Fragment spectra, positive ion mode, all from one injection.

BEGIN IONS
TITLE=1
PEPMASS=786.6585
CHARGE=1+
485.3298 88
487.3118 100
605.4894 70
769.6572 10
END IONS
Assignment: Ion formula C49H88NO6+; adduct and structure open. This scan alone may not settle the call. Some main peaks are unassigned, so the spectrum may be mixed. RT = 25.7 min

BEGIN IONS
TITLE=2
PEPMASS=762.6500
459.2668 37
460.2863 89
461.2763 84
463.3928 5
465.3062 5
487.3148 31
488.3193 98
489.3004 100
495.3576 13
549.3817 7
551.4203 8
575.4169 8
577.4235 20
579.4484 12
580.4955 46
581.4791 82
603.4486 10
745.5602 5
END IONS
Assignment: Best ion formula, uncertain: C47H86NO6+. The selected precursor is its M+2 isotope peak. RT = 25.8 min

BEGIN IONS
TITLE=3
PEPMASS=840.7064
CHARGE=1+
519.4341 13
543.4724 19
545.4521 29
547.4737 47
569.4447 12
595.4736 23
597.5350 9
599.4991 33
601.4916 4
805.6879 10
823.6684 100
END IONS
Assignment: Main product ions: 595.4736 C39H63O4+, 547.4737 C35H63O4+. Ion formula C53H94NO6+; adduct and structure open. RT = 25.8 min

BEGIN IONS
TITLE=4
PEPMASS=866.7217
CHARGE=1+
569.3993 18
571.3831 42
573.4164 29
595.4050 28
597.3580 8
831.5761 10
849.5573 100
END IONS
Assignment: Best ion formula, uncertain: C55H96NO6+. Some main peaks are unassigned, so the spectrum may be mixed. RT = 25.8 min

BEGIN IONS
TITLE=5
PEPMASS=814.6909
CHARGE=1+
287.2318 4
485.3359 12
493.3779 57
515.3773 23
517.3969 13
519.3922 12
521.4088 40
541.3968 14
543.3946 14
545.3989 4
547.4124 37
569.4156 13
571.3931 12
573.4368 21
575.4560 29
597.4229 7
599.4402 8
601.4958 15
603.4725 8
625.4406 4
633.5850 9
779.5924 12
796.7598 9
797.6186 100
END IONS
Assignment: Best ion formula, uncertain: C51H92NO6+. Some main peaks are unassigned, so the spectrum may be mixed. RT = 25.9 min

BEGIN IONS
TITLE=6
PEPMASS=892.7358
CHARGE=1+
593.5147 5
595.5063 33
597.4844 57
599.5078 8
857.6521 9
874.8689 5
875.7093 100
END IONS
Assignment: Precursor loses NH3 to 875.7093. Fragments: 875.7093 C57H95O6+, 595.5063 C40H67O3+, 593.5147 C37H69O5+. Best ion formula, uncertain: C57H98NO6+. RT = 25.9 min

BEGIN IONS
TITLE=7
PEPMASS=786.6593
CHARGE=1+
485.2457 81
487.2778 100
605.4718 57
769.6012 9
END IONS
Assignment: Ion formula C49H88NO6+; adduct and structure open. This scan alone may not settle the call. Some main peaks are unassigned, so the spectrum may be mixed. RT = 25.9 min

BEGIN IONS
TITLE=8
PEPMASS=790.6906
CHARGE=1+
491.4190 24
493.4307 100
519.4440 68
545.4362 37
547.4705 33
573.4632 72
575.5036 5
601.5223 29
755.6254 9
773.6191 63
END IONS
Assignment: Ion formula C49H92NO6+; adduct and structure open. RT = 26.0 min

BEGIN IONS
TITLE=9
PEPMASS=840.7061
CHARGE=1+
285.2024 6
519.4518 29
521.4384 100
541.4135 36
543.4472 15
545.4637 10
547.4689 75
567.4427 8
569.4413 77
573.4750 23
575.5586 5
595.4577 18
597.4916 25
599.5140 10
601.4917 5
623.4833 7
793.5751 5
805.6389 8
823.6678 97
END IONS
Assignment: Best ion formula, uncertain: C53H94NO6+. RT = 26.0 min

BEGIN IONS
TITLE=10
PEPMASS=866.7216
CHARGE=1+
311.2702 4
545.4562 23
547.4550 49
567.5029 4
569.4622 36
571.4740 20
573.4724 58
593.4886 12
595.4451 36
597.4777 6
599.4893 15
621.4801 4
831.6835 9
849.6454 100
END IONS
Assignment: Ion formula C55H96NO6+; adduct and structure open. RT = 26.0 min

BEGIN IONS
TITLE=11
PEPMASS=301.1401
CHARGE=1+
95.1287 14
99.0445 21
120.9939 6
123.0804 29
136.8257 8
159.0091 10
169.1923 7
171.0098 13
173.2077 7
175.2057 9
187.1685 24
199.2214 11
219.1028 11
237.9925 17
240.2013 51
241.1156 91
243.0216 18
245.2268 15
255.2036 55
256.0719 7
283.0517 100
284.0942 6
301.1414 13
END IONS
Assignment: Ion formula C16H22NaO4+; adduct and structure open. This ion alone may not settle the call. Some main peaks are unassigned, so the spectrum may be mixed. RT = 26.0 min

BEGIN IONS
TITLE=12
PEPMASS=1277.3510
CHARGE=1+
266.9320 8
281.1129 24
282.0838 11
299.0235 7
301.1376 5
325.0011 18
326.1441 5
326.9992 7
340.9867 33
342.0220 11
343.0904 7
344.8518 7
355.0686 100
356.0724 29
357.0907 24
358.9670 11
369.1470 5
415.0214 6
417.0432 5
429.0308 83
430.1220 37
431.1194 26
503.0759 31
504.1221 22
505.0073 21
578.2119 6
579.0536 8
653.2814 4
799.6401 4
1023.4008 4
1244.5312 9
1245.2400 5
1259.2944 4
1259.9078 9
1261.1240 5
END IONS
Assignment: Likely siloxane background ion. This scan alone may not settle the call. RT = 26.0 min

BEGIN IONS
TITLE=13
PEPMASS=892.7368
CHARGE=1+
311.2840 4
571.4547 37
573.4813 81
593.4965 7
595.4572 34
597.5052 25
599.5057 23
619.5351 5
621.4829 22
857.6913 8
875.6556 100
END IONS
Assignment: Ion formula C57H98NO6+; adduct and structure open. Some main peaks are unassigned, so the spectrum may be mixed. RT = 26.1 min

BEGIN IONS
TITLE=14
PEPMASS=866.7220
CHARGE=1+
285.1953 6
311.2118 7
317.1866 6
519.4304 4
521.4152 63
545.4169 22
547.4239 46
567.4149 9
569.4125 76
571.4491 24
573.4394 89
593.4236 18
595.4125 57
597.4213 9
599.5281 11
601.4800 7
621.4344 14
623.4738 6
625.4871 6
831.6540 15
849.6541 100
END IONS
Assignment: Best ion formula, uncertain: C55H96NO6+. RT = 26.2 min

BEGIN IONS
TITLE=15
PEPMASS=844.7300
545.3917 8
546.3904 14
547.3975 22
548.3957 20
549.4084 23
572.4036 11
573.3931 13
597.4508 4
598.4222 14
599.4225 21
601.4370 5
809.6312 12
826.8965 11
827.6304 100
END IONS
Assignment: Best ion formula, uncertain: C53H96NO6+. The selected precursor is its M+2 isotope peak. RT = 26.2 min

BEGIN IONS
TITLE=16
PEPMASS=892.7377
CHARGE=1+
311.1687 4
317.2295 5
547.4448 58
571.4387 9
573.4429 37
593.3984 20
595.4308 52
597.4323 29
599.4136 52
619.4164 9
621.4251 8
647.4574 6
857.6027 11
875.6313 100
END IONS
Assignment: Best ion formula, uncertain: C57H98NO6+. Some main peaks are unassigned, so the spectrum may be mixed. RT = 26.2 min

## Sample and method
Sample origin: Homo sapiens
Acquired on: LTQ Velos ETD
Run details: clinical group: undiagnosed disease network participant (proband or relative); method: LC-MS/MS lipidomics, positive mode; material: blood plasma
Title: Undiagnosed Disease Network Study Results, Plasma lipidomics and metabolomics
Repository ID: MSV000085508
